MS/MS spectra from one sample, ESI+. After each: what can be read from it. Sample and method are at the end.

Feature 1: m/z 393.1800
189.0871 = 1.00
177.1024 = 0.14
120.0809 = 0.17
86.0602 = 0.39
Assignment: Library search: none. Candidate ion formulas, none certain: C23H25N2O4+, score 0.27. By mass alone: 120.0809 C8H10N+, 86.0602 C4H8NO+. Possible markers: 120.0809 (phenylalanine immonium). Eluted at 1.2 min.

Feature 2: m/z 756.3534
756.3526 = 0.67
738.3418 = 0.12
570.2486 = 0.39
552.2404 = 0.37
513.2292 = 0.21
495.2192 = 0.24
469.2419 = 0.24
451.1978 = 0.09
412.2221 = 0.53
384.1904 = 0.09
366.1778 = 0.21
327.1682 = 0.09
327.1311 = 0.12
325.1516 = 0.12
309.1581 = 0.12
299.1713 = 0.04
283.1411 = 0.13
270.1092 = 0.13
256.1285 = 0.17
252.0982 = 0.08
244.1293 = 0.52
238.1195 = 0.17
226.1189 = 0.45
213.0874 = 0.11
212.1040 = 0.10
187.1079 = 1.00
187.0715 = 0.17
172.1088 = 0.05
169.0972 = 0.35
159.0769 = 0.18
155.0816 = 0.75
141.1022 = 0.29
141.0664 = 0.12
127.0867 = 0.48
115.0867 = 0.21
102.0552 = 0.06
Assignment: Tentative composition C31H50N9O13+. Confidence 0.56. Eluted at 1.2 min.
Peaks: 102.0552 C4H8NO2+ | 115.0867 C5H11N2O+ | 141.0664 C6H9N2O2+ | 141.1022 C7H13N2O+ | 159.0769 C6H11N2O3+ | 169.0972 C8H13N2O2+ | 172.1088 C7H14N3O2+ | 187.0715 C7H11N2O4+ | 187.1079 C8H15N2O3+ | 226.1189 C10H16N3O3+ | 238.1195 C11H16N3O3+ | 256.1285 C11H18N3O4+ | 309.1581 C15H17N8+ | 327.1682 C15H19N8O+ | 570.2486 C18H36N9O12+ | 738.3418 C31H48N9O12+ loss of H2O | 756.3526 C31H50N9O13+ precursor

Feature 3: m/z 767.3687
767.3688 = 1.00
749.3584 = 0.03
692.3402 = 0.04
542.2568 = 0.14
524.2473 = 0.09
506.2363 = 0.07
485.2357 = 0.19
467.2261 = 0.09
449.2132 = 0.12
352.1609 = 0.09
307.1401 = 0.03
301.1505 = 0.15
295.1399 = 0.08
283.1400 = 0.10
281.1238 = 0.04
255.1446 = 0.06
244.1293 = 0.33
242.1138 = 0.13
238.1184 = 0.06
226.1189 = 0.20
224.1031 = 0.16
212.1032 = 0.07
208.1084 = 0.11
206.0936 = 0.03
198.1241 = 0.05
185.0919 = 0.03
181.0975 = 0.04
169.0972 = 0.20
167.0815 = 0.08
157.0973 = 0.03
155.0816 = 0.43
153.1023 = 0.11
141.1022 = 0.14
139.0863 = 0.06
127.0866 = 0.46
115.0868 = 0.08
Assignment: Likely formula C32H50N10O12 ([M+H]+, ion C32H51N10O12+). Confidence 0.71. Eluted at 1.2 min.
Peaks: 115.0868 C5H11N2O+ | 139.0863 C7H11N2O+ | 141.1022 C7H13N2O+ | 153.1023 C8H13N2O+ | 157.0973 C7H13N2O2+ | 167.0815 C8H11N2O2+ | 169.0972 C8H13N2O2+ | 181.0975 C9H13N2O2+ | 185.0919 C8H13N2O3+ | 198.1241 C9H16N3O2+ | 208.1084 C10H14N3O2+ | 212.1032 C9H14N3O3+ | 224.1031 C10H14N3O3+ | 226.1189 C10H16N3O3+ | 238.1184 C11H16N3O3+ | 244.1293 C10H18N3O4+ | 542.2568 C22H36N7O9+ | 749.3584 C32H49N10O11+ loss of H2O | 767.3688 C32H51N10O12+ precursor
Ranked candidates for C32H50N10O12 [M+H]+: CC(NC(=O)C1CCCN1C(=O)CN)C(=O)NCC(=O)N1CCCC1C(=O)NC(CO)C(=O)NCC(=O)N1CCCC1C(=O)NC(C)C(=O)NCC(=O)O (in silico) 0.12 | something else 0.88

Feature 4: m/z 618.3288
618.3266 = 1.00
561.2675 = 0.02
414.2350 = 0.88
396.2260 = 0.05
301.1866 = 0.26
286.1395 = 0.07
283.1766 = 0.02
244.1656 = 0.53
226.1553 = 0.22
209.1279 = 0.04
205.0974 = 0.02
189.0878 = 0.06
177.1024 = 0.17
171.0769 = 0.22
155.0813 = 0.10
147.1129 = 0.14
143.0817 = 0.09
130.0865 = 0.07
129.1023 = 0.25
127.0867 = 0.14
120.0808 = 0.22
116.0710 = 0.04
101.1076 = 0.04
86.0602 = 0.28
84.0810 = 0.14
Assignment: [M+H]+ of C29H43N7O8; probably NCCCCC(NC(=O)C1CCCN1C(=O)CNC(=O)C1CC(O)CN1C(=O)C(Cc1ccccc1)NC(=O)CN)C(=O)O or a near isomer. Confidence 0.75. Eluted at 1.2 min.
Peaks: 84.0810 C5H10N+ | 86.0602 C4H8NO+ | 101.1076 C5H13N2+ | 116.0710 C5H10NO2+ | 120.0808 C8H10N+ | 129.1023 C6H13N2O+ | 130.0865 C6H12NO2+ | 143.0817 C6H11N2O2+ | 147.1129 C6H15N2O2+ | 171.0769 C7H11N2O3+ | 177.1024 C10H13N2O+ | 209.1279 C11H17N2O2+ | 226.1553 C11H20N3O2+ | 244.1656 C11H22N3O3+ | 286.1395 C12H20N3O5+ | 301.1866 C13H25N4O4+ | 414.2350 C18H32N5O6+ | 618.3266 C29H44N7O8+ precursor
Ranked candidates for C29H43N7O8 [M+H]+: NCCCCC(NC(=O)C1CCCN1C(=O)CNC(=O)C1CC(O)CN1C(=O)C(Cc1ccccc1)NC(=O)CN)C(=O)O 0.75 | something else 0.25

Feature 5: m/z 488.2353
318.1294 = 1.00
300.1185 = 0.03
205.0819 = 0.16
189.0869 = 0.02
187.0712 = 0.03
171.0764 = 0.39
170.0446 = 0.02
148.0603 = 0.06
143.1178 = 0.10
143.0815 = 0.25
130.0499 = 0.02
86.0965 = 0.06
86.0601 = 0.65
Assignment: [M+H]+ of C20H33N5O9; a weak lead is CC(C)CC(NC(=O)CN)C(=O)N1CC(O)CC1C(=O)NCC(=O)NC(CCC(=O)O)C(=O)O or something close to it. Class: Carboxylic acids and derivatives. Confidence 0.52. Eluted at 1.2 min.
Peaks: 86.0601 C4H8NO+ | 86.0965 C5H12N+ | 143.0815 C6H11N2O2+ | 143.1178 C7H15N2O+ | 148.0603 C5H10NO4+ | 171.0764 C7H11N2O3+ | 205.0819 C7H13N2O5+ | 318.1294 C12H20N3O7+
Ranked candidates for C20H33N5O9 [M+H]+: CC(C)CC(NC(=O)CN)C(=O)N1CC(O)CC1C(=O)NCC(=O)NC(CCC(=O)O)C(=O)O 0.41 | CCC(C)C(NC(=O)CN)C(=O)N1CC(O)CC1C(=O)NCC(=O)NC(CCC(=O)O)C(=O)O (in silico) 0.04 | something else 0.55

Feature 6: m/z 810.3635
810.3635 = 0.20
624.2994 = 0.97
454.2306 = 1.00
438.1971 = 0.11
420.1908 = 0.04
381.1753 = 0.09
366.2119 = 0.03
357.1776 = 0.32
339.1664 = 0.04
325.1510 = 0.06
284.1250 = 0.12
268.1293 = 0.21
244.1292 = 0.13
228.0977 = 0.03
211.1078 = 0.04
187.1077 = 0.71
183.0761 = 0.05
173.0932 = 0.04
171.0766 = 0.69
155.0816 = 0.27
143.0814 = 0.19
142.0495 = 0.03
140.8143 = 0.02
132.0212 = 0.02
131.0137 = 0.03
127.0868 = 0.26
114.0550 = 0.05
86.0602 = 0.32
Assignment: Likely formula C34H51N9O14 ([M+H]+, ion C34H52N9O14+). Confidence 0.76. Eluted at 1.3 min.
Peaks: 86.0602 C4H8NO+ | 114.0550 C5H8NO2+ | 143.0814 C6H11N2O2+ | 171.0766 C7H11N2O3+ | 183.0761 C8H11N2O3+ | 187.1077 C8H15N2O3+ | 211.1078 C10H15N2O3+ | 244.1292 C10H18N3O4+ | 810.3635 C34H52N9O14+ precursor
Ranked candidates for C34H51N9O14 [M+H]+: CC(NC(=O)C1CCCN1C(=O)CNC(=O)C1CC(O)CN1C(=O)C1CCCN1C(=O)CNC(=O)C1CC(O)CN1C(=O)C(CCC(=O)O)NC(=O)CN)C(=O)O (in silico) 0.14 | something else 0.86

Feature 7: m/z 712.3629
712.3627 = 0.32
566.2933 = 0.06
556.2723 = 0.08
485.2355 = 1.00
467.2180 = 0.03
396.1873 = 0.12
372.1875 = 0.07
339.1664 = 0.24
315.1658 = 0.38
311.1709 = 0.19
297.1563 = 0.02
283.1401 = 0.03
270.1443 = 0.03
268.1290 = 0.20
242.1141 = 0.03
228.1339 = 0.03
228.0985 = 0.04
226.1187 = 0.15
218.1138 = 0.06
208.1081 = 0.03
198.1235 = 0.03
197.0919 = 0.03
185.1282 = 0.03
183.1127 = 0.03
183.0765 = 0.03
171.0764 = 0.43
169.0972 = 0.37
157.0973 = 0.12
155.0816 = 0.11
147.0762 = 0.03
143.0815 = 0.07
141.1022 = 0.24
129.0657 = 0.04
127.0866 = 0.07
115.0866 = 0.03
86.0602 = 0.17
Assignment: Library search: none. No confident formula. By mass alone: 171.0764 C7H11N2O3+, 169.0972 C8H13N2O2+, 157.0973 C7H13N2O2+, 143.0815 C6H11N2O2+, 86.0602 C4H8NO+. Eluted at 1.3 min.

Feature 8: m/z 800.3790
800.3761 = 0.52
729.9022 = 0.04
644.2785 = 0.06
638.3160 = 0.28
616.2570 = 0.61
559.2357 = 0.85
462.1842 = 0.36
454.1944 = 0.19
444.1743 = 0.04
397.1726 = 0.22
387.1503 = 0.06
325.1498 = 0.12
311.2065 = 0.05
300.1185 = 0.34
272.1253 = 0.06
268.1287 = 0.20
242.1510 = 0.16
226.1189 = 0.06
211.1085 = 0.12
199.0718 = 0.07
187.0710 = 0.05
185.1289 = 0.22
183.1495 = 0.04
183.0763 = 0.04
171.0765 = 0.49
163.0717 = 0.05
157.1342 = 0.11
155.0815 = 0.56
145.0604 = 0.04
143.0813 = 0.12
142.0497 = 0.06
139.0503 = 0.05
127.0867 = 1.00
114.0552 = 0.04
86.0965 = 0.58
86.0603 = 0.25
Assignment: Likely formula C33H53N9O14 ([M+H]+, ion C33H54N9O14+). Class: Polypeptides. Confidence 0.78. Eluted at 1.3 min.
Peaks: 86.0603 C4H8NO+ | 86.0965 C5H12N+ | 139.0503 C6H7N2O2+ | 142.0497 C6H8NO3+ | 143.0813 C6H11N2O2+ | 157.1342 C8H17N2O+ | 163.0717 C5H11N2O4+ | 171.0765 C7H11N2O3+ | 185.1289 C9H17N2O2+ | 187.0710 C7H11N2O4+ | 211.1085 C10H15N2O3+ | 226.1189 C10H16N3O3+ | 242.1510 C11H20N3O3+ | 268.1287 C12H18N3O4+ | 300.1185 C12H18N3O6+ | 559.2357 C22H35N6O11+ | 800.3761 C33H54N9O14+ precursor

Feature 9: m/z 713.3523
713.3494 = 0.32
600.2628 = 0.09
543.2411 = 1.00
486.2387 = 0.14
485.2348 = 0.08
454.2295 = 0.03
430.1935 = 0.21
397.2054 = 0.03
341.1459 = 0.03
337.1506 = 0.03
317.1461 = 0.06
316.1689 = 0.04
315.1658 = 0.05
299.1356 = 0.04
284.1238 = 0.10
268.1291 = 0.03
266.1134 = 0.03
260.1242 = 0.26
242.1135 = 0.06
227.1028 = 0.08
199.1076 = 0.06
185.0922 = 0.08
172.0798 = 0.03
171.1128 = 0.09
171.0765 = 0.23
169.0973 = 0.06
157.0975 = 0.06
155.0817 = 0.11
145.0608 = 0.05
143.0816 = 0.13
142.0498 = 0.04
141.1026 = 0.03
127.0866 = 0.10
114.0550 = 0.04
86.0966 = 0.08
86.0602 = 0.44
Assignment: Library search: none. No confident formula. By mass alone: 171.0765 C7H11N2O3+, 169.0973 C8H13N2O2+, 157.0975 C7H13N2O2+, 143.0816 C6H11N2O2+, 86.0966 C5H12N+, 86.0602 C4H8NO+. Eluted at 1.4 min.

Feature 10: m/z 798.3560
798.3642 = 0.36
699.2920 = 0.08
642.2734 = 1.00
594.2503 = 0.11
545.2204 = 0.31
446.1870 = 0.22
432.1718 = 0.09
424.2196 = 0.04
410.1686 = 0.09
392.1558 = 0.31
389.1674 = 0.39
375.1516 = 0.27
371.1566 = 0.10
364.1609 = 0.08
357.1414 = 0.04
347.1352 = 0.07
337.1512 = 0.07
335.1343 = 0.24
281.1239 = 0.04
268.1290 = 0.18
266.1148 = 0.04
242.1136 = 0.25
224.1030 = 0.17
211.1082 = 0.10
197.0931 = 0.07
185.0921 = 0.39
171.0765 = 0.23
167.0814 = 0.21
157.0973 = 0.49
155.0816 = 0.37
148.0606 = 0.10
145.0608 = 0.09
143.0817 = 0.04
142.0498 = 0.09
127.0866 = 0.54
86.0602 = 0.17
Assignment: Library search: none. No confident formula. By mass alone: 171.0765 C7H11N2O3+, 157.0973 C7H13N2O2+, 145.0608 C5H9N2O3+, 142.0498 C6H8NO3+, 86.0602 C4H8NO+. Eluted at 1.4 min.

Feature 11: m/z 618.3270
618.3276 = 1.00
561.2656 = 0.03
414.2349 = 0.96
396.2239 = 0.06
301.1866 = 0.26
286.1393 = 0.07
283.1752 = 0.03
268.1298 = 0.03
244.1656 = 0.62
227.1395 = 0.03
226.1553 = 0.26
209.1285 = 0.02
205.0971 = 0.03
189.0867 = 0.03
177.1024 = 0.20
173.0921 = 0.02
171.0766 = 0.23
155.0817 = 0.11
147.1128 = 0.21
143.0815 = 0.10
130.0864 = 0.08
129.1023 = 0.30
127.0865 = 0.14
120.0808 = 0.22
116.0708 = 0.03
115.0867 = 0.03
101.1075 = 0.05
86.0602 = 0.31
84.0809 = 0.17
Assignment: [M+H]+ of C29H43N7O8; probably NCCCCC(NC(=O)C1CCCN1C(=O)CNC(=O)C1CC(O)CN1C(=O)C(Cc1ccccc1)NC(=O)CN)C(=O)O or a near isomer. Class: Carboxylic acids and derivatives. Confidence 0.75. Eluted at 1.4 min.
Peaks: 84.0809 C5H10N+ | 86.0602 C4H8NO+ | 101.1075 C5H13N2+ | 120.0808 C8H10N+ | 129.1023 C6H13N2O+ | 130.0864 C6H12NO2+ | 143.0815 C6H11N2O2+ | 147.1128 C6H15N2O2+ | 171.0766 C7H11N2O3+ | 177.1024 C10H13N2O+ | 226.1553 C11H20N3O2+ | 244.1656 C11H22N3O3+ | 286.1393 C12H20N3O5+ | 301.1866 C13H25N4O4+ | 396.2239 C18H30N5O5+ | 414.2349 C18H32N5O6+ | 618.3276 C29H44N7O8+ precursor
Ranked candidates for C29H43N7O8 [M+H]+: NCCCCC(NC(=O)C1CCCN1C(=O)CNC(=O)C1CC(O)CN1C(=O)C(Cc1ccccc1)NC(=O)CN)C(=O)O 0.75 | something else 0.25

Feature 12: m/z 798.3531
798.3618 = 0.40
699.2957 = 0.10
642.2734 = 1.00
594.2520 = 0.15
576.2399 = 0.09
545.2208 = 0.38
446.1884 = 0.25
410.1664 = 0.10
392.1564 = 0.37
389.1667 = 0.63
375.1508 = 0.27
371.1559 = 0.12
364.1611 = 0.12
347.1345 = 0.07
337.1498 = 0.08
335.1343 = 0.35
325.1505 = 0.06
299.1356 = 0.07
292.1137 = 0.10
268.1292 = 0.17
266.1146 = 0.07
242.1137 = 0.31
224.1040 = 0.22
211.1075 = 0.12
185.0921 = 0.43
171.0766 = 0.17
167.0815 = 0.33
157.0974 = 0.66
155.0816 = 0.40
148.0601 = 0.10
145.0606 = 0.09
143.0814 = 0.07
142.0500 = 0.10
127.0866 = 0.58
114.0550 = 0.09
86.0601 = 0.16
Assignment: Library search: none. No confident formula. By mass alone: 171.0766 C7H11N2O3+, 157.0974 C7H13N2O2+, 145.0606 C5H9N2O3+, 143.0814 C6H11N2O2+, 142.0500 C6H8NO3+, 114.0550 C5H8NO2+, 86.0601 C4H8NO+. Eluted at 1.4 min.

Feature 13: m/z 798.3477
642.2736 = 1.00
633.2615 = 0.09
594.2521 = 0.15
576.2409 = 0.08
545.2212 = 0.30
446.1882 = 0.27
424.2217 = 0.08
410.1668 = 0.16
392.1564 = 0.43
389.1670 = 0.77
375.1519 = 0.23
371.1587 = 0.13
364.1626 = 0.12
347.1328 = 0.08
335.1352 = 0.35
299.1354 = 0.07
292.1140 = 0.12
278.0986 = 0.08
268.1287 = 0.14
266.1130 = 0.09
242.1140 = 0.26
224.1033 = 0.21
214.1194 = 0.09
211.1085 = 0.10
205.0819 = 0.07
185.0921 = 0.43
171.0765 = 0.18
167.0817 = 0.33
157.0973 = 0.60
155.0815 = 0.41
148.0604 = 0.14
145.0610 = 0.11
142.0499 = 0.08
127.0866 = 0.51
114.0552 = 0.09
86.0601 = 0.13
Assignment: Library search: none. No confident formula. By mass alone: 171.0765 C7H11N2O3+, 167.0817 C8H11N2O2+, 157.0973 C7H13N2O2+, 145.0610 C5H9N2O3+, 142.0499 C6H8NO3+, 114.0552 C5H8NO2+, 86.0601 C4H8NO+. Eluted at 1.4 min.

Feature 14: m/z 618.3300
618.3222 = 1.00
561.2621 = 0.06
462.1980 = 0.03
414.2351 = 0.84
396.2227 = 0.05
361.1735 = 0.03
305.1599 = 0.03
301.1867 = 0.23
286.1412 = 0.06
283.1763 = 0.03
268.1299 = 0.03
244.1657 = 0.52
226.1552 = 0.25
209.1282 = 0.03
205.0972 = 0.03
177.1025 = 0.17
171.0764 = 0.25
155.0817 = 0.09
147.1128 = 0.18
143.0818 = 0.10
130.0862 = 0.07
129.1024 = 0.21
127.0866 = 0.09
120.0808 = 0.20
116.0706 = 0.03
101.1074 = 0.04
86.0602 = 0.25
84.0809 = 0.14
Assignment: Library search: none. No confident formula. By mass alone: 171.0764 C7H11N2O3+, 147.1128 C6H15N2O2+, 143.0818 C6H11N2O2+, 129.1024 C6H13N2O+, 120.0808 C8H10N+, 86.0602 C4H8NO+, 84.0809 C5H10N+. Possible markers: 120.0808 (phenylalanine immonium), 84.0809 (lysine or pipecolate immonium). Eluted at 1.5 min.

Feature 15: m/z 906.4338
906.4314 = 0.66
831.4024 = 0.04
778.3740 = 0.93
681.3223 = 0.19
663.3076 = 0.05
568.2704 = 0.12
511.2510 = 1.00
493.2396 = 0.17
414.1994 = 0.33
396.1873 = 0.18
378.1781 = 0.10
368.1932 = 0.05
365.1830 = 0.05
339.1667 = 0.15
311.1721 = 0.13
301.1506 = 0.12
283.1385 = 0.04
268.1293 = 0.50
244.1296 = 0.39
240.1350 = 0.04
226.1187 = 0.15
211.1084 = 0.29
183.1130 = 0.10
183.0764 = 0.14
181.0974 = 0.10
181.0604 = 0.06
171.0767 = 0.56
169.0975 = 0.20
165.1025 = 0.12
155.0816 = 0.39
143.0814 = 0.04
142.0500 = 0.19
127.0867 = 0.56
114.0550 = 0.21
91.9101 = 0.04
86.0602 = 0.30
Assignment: Tentative composition C39H60N11O14+. Confidence 0.52. Eluted at 1.6 min.
Peaks: 86.0602 C4H8NO+ | 114.0550 C5H8NO2+ | 142.0500 C6H8NO3+ | 143.0814 C6H11N2O2+ | 165.1025 C9H13N2O+ | 169.0975 C8H13N2O2+ | 171.0767 C7H11N2O3+ | 181.0604 C8H9N2O3+ | 181.0974 C9H13N2O2+ | 183.0764 C8H11N2O3+ | 183.1130 C9H15N2O2+ | 211.1084 C10H15N2O3+ | 226.1187 C10H16N3O3+ | 240.1350 C11H18N3O3+ | 831.4024 C37H55N10O12+ loss of C2H5NO2 | 906.4314 C39H60N11O14+ precursor

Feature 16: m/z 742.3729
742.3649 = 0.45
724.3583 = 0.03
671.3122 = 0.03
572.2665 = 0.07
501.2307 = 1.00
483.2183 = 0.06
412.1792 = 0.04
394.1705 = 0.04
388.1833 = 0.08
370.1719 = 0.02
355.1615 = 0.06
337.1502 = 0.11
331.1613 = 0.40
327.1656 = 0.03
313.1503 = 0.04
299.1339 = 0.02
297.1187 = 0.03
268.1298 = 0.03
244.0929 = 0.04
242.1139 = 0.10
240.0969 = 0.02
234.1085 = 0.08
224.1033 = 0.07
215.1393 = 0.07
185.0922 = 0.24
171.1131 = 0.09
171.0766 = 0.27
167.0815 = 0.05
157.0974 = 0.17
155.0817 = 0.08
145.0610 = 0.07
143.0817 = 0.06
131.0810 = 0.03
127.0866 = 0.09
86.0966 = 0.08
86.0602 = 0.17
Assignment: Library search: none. No confident formula. By mass alone: 171.0766 C7H11N2O3+, 157.0974 C7H13N2O2+, 145.0610 C5H9N2O3+, 143.0817 C6H11N2O2+, 86.0966 C5H12N+, 86.0602 C4H8NO+. Eluted at 1.6 min.

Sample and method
Organism: Bacillus
Instrument: Q Exactive
Preparation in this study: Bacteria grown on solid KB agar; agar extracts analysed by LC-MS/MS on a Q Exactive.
Time: 48 h
Strain: FZB42
Study: Pseud Bac interaction
Tags: Bacterial interactions
Accession: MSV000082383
